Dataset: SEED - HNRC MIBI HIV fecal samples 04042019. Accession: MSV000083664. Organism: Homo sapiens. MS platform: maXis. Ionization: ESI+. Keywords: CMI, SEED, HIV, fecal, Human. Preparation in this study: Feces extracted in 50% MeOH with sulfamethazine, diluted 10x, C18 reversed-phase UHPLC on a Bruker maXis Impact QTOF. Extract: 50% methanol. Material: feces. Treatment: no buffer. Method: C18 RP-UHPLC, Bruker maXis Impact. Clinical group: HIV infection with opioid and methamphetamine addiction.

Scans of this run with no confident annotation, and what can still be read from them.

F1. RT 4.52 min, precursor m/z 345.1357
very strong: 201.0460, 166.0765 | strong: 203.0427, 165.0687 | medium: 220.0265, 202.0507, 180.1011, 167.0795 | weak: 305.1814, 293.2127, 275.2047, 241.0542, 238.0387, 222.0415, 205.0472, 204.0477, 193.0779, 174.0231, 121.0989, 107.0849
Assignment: Likely De(carboxymethoxy) cetirizine acetic acid, O=C(O)CN1CCN(C(c2ccccc2)c2ccc(Cl)cc2)CC1 (C19H21ClN2O2, [M+H]+). Likely class: Benzene and substituted derivatives.
Annotated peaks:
- 201.0460 = C13H10Cl+
- 180.1011 = C10H14NO2+
- 166.0765 = C13H10+•
- 165.0687 = C13H9+
Ranked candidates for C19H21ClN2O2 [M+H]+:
- De(carboxymethoxy) cetirizine acetic acid, O=C(O)CN1CCN(C(c2ccccc2)c2ccc(Cl)cc2)CC1 (0.77)
- other (0.23)

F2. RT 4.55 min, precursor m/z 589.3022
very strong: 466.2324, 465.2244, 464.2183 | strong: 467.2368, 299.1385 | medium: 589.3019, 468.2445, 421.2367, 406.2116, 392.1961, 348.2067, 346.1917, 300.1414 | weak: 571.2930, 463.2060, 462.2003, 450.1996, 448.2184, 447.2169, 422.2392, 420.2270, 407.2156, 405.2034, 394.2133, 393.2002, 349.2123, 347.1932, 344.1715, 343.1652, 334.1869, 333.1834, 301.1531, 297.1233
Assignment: C33H41N4O6+; most likely C33H40N4O6 as [M+H]+. No structure assigned. Likely class: Tetrapyrroles and derivatives.
Annotated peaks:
- 589.3019 = precursor
- 468.2445 = C26H34N3O5+
- 465.2244 = C28H33O6+
- 464.2183 = C31H30NO3+
- 405.2034 = C26H29O4+
- 348.2067 = C24H28O2+•
- 333.1834 = C23H25O2+
- 299.1385 = C20H17N3+•
Ranked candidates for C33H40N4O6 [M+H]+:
- CC=C1C(=CC2=NC(=Cc3[nH]c(CC4NC(=O)C(CC)=C4C)c(C)c3CCC(=O)O)C(CCC(=O)O)=C2C)NC(=O)C1C (in silico) (0.13)
- other (0.87)

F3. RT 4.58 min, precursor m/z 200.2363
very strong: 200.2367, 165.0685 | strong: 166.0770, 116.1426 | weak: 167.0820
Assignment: Tentative composition C13H30N+. A better scan would help confirm this.

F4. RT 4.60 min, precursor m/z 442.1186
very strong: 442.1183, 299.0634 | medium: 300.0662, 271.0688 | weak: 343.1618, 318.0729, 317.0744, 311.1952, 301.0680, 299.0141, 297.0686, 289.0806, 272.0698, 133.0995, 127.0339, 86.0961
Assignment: Formula candidates: C19H25ClN3O5S+ (97% of fragment height). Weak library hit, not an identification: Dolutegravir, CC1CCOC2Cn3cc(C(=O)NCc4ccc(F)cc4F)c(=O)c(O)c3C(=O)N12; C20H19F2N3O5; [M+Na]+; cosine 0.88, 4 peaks.

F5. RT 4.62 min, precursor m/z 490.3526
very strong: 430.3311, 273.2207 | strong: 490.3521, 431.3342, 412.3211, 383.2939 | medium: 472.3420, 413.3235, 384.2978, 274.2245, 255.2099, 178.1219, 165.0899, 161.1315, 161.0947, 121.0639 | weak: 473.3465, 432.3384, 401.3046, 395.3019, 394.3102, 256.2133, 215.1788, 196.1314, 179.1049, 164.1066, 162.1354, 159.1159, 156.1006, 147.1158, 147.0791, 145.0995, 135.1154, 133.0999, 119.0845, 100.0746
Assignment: Ion formula C29H48NO5+; adduct and structure open. A better scan would help confirm this.

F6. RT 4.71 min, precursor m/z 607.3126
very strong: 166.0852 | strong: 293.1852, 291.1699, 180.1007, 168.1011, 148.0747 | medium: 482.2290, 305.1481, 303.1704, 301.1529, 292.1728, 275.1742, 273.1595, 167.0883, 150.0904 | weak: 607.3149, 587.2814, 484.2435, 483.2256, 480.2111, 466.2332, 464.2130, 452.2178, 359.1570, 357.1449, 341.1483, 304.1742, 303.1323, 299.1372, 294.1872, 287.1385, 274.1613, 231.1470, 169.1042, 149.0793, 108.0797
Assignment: Tentative composition C33H43N4O7+. Likely class: Tetrapyrroles and derivatives.
Annotated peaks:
- 482.2290 = C31H32NO4+
- 305.1481 = C16H21N2O4+
- 301.1529 = C17H21N2O3+
- 293.1852 = C16H25N2O3+
- 291.1699 = C19H21N3+•
- 275.1742 = C16H23N2O2+
- 180.1007 = C10H14NO2+
- 168.1011 = C9H14NO2+
- 166.0852 = C9H12NO2+
- 150.0904 = C9H12NO+
- 148.0747 = C9H10NO+

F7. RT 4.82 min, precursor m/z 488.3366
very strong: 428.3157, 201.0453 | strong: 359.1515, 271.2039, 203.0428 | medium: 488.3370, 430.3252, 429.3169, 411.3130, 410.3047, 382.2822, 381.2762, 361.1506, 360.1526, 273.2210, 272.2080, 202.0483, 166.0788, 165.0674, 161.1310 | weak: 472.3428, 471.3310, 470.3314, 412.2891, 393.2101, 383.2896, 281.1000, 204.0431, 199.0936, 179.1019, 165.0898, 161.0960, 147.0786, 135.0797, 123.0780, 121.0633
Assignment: Ion formula C29H46NO5+; adduct and structure open. A better scan would help confirm this. Much of the strong signal is not assigned to this ion.

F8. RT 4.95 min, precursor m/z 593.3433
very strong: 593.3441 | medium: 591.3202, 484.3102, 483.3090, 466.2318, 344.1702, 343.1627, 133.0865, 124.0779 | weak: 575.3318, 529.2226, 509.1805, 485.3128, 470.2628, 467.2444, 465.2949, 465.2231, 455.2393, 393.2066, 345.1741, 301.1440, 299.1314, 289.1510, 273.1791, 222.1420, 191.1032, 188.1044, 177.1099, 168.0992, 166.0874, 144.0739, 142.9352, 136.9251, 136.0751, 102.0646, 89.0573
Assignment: Small ions: 136.0751 C8H10NO+, 102.0646 C3H8N3O+. No formula scored well. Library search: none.

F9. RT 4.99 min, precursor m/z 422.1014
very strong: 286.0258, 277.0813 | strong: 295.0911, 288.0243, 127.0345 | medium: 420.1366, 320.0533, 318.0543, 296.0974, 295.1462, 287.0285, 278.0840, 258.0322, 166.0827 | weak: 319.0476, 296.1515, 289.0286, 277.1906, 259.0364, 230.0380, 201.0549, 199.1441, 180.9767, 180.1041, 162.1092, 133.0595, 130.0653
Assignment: [M+H]+ of C20H20ClNO7; best candidate, uncertain: O-Des[2-aminoethyl]-O-carboxymethyl dehydroamlodipine, CCOC(=O)c1c(COCC(=O)O)nc(C)c(C(=O)OC)c1-c1ccccc1Cl.

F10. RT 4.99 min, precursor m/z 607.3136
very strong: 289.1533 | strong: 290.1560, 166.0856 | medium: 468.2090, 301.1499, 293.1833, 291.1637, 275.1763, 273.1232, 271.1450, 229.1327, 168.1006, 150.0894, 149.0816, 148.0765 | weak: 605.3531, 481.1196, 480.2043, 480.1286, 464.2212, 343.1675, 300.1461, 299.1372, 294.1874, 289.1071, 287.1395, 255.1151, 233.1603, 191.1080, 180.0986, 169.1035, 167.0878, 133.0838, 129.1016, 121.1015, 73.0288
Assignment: Tentative composition C33H43N4O7+.
Annotated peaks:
- 468.2090 = C25H30N3O6+
- 293.1833 = C16H25N2O3+
- 291.1637 = C11H23N4O5+
- 289.1533 = C16H21N2O3+
- 275.1763 = C21H23+
- 273.1232 = C18H15N3+•
- 271.1450 = C21H19+
- 229.1327 = C14H17N2O+
- 168.1006 = C9H14NO2+
- 166.0856 = C9H12NO2+
- 150.0894 = C9H12NO+
- 129.1016 = C6H13N2O+

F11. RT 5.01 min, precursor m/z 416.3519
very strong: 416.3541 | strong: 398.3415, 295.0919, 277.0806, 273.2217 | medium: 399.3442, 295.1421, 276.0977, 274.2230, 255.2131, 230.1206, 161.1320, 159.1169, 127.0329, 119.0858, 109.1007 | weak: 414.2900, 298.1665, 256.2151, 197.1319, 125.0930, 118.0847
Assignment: Small ions: 161.1320 C12H17+, 118.0847 C5H12NO2+, 109.1007 C8H13+. No formula scored well. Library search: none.

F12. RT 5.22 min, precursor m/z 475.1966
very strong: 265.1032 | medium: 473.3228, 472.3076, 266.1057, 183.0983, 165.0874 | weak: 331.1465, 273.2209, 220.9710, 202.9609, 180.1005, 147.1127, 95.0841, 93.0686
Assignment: C20H36NaO9S+; most likely C20H36O9S as [M+Na]+. No structure assigned. Likely class: Fatty Acyls.
Annotated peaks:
- 265.1032 = C12H18NaO5+
- 220.9710 = C4H6NaO7S+
- 183.0983 = C8H16NaO3+
- 165.0874 = C8H14NaO2+

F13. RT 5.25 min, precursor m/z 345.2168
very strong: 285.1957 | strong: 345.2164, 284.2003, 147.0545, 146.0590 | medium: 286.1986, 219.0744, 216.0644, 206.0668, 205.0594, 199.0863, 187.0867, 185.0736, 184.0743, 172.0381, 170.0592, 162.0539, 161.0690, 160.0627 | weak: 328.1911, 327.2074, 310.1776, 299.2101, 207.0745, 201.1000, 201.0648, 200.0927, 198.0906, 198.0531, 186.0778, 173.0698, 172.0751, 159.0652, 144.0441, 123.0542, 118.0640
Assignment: C20H29N2O3+; most likely C20H28N2O3 as [M+H]+. No structure assigned.

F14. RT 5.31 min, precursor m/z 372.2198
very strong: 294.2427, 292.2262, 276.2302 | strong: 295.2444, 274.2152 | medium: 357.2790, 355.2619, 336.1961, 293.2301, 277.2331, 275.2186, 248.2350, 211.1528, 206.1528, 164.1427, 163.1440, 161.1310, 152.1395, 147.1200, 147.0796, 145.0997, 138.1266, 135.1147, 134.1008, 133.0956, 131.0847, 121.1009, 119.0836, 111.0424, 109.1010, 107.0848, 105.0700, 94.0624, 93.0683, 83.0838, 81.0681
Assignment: Ion formula C19H34NO4S+; adduct and structure open.
Annotated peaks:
- 336.1961 = C19H30NO2S+
- 276.2302 = C18H30NO+
- 274.2152 = C18H28NO+
- 248.2350 = C17H30N+
- 206.1528 = C13H20NO+
- 164.1427 = C11H18N+
- 161.1310 = C12H17+
- 147.0796 = C10H11O+
- 145.0997 = C11H13+
- 138.1266 = C9H16N+
- 135.1147 = C10H15+
- 131.0847 = C10H11+
- 121.1009 = C9H13+
- 119.0836 = C9H11+
- 111.0424 = C6H7O2+
- 109.1010 = C8H13+
- 107.0848 = C8H11+
- 93.0683 = C7H9+
- 83.0838 = C6H11+

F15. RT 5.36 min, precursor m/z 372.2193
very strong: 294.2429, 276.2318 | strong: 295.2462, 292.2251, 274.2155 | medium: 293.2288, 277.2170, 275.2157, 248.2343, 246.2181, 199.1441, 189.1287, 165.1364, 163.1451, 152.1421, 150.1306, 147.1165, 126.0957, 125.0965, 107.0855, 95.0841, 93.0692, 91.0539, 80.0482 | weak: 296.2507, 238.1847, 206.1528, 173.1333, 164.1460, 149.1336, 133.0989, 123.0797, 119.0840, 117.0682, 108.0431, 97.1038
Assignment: Ion formula C19H34NO4S+; adduct and structure open. A better scan would help confirm this.

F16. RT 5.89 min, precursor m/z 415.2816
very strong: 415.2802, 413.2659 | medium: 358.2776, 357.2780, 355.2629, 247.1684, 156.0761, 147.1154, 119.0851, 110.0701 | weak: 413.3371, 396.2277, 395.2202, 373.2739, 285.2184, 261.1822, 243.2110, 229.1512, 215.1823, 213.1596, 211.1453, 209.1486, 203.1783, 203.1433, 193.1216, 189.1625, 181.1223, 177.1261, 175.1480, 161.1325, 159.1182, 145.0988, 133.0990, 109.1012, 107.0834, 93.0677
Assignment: Ion formula C24H40NaO4+; adduct and structure open. A better scan would help confirm this.
